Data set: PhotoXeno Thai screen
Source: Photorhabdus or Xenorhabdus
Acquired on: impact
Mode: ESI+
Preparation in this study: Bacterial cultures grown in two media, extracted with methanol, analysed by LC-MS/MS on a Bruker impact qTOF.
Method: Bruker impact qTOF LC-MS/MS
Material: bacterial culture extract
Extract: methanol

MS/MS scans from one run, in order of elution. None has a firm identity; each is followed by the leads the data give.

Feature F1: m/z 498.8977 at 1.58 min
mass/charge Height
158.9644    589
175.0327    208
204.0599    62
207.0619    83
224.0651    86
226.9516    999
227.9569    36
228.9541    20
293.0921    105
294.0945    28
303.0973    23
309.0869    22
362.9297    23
Likely inorganic or metal-containing ion. This scan alone may not settle the call. Estimated probability 0.68.

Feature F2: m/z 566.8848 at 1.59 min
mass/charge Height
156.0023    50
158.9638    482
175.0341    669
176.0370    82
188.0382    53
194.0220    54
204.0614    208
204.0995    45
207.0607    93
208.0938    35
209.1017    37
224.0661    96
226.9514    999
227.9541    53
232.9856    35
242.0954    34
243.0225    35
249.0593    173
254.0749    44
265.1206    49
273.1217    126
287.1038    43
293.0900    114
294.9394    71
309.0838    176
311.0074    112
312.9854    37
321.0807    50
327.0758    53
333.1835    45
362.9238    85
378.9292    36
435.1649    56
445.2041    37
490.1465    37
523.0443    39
Likely inorganic or metal-containing ion. This scan alone may not settle the call. Estimated probability 0.71.

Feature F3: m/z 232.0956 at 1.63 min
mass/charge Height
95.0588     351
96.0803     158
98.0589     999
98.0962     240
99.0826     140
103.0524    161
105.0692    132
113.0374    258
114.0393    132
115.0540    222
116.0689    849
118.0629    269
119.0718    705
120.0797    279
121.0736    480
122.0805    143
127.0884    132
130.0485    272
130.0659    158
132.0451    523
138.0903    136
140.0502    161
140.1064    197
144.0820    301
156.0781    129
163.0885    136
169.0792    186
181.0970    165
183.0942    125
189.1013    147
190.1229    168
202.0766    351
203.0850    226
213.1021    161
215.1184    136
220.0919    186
Best ion formula, uncertain: C13H14NO3+. Estimated probability 0.51.

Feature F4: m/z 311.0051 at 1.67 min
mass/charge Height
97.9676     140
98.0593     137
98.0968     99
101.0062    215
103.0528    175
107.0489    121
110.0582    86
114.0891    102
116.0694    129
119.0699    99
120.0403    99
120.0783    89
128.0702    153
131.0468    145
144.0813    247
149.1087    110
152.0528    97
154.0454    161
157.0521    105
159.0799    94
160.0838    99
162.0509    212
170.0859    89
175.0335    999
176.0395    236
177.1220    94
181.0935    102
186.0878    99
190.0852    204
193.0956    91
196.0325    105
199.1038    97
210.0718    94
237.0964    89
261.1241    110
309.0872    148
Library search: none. No confident formula. By mass alone: 98.0968 C6H12N+.

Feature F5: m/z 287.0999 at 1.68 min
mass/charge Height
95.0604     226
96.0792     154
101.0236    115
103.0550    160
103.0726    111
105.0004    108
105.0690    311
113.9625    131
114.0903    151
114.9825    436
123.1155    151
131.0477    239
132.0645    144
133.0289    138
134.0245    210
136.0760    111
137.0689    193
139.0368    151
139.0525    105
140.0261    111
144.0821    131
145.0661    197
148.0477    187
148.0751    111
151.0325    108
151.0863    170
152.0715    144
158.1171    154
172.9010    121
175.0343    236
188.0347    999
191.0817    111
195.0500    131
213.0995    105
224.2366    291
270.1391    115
Best ion formula, uncertain: C10H20N2NaO4S+. Another ion of the same compound would help confirm this. Estimated probability 0.56.

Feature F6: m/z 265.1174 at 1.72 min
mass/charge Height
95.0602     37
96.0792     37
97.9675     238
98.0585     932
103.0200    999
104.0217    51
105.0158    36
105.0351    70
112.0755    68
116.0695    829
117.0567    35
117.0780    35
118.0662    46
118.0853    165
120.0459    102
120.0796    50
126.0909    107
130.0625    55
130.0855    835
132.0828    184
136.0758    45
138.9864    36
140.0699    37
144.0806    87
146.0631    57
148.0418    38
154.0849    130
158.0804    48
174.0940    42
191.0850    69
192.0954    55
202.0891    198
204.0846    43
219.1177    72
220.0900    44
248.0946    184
Best ion formula, uncertain: C10H21N2O4S+. This scan alone may not settle the call. Estimated probability 0.52.

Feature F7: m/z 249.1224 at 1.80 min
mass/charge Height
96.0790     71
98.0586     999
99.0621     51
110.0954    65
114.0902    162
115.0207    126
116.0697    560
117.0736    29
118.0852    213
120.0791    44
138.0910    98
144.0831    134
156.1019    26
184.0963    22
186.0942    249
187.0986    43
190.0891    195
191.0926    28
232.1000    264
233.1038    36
Likely formula C13H16N2O3 ([M+H]+, ion C13H17N2O3+). This scan alone may not settle the call. Estimated probability 0.72.

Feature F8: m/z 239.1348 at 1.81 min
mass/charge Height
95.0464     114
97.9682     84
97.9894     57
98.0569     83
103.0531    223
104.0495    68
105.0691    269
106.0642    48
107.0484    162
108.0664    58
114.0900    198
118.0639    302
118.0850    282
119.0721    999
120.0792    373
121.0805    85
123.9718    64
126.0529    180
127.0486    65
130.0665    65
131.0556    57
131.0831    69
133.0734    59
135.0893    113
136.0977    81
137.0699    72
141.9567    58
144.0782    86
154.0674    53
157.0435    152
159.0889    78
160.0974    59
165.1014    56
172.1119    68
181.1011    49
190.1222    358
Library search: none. Candidate ion formulas, none certain: C12H19N2O3+ (score 0.12, explains 85%). By mass alone: 118.0850 C5H12NO2+.

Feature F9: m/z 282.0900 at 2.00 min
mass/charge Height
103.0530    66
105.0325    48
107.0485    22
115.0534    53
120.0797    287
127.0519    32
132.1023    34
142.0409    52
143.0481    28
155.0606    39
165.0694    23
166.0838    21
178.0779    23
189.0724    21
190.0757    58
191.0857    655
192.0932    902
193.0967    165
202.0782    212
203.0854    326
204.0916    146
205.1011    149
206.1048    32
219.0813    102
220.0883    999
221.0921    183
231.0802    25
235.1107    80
Probably not a sample metabolite as such: calcium adduct ion, CaC16H18O2+. Estimated probability 0.50.

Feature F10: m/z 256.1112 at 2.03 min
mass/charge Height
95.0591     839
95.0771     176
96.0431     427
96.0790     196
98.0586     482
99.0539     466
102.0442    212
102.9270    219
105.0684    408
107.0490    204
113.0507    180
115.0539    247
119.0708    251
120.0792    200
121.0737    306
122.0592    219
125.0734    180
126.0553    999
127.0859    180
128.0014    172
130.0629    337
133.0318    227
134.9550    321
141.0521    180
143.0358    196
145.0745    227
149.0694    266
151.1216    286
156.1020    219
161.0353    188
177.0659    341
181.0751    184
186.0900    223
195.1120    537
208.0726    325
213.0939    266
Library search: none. No confident formula.

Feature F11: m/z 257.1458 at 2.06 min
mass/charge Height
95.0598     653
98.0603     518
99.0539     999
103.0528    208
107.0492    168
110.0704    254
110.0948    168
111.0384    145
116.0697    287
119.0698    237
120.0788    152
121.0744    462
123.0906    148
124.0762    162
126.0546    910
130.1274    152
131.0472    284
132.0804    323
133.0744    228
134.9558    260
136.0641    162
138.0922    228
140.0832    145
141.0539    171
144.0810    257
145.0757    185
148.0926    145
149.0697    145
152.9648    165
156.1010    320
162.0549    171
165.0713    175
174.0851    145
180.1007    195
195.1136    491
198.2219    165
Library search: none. Candidate ion formulas, none certain: C12H21N2O4+ (score 0.13, explains 92%). By mass alone: 138.0922 C8H12NO+, 116.0697 C5H10NO2+.

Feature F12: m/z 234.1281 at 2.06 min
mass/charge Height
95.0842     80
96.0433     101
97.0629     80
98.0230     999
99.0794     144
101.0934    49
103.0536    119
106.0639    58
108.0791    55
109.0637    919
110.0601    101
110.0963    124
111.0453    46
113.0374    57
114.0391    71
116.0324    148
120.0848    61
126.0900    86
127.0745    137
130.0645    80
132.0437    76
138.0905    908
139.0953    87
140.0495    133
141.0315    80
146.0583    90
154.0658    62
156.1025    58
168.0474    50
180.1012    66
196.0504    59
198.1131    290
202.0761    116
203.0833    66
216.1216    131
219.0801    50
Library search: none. No confident formula. By mass alone: 110.0963 C7H12N+.

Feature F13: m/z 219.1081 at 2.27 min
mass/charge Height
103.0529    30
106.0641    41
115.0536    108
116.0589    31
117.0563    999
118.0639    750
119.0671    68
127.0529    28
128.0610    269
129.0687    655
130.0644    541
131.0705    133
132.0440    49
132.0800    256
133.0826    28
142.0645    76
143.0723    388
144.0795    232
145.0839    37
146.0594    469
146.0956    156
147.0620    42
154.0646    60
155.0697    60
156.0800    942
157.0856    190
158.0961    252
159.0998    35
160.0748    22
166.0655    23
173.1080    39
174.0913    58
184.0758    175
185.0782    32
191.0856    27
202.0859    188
Likely formula C12H14N2O2 ([M+H]+, ion C12H15N2O2+). Estimated probability 0.72.

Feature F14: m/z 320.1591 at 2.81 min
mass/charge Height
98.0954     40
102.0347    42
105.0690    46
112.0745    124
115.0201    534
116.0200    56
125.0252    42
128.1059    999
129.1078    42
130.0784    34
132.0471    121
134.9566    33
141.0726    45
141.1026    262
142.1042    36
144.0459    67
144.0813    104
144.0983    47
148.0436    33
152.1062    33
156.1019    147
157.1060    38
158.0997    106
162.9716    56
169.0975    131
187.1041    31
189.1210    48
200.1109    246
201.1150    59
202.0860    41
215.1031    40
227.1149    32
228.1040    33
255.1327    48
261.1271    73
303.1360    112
Best ion formula, uncertain: C13H26N3O4S+. Estimated probability 0.59.

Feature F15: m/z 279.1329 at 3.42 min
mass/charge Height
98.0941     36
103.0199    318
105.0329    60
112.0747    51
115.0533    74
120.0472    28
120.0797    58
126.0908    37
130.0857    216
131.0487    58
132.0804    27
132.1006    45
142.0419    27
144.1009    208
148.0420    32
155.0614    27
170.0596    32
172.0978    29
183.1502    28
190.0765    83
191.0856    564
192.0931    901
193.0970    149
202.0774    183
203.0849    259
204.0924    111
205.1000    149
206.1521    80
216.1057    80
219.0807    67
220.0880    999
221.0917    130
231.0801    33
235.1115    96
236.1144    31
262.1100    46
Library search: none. Candidate ion formulas, none certain: C11H23N2O4S+ (score 0.27, explains 100%).

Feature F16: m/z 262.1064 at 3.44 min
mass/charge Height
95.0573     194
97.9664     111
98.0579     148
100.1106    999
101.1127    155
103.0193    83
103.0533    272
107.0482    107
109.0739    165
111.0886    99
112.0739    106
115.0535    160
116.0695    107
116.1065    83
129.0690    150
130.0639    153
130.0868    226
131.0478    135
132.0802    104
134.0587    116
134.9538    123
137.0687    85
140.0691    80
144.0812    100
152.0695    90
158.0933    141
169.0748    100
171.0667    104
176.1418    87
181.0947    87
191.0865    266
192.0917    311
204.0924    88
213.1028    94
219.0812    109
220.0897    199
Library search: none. No confident formula. Mass differences fit C5H8O4 to 130.0639. By mass alone: 116.0695 C5H10NO2+, 100.1106 C6H14N+.
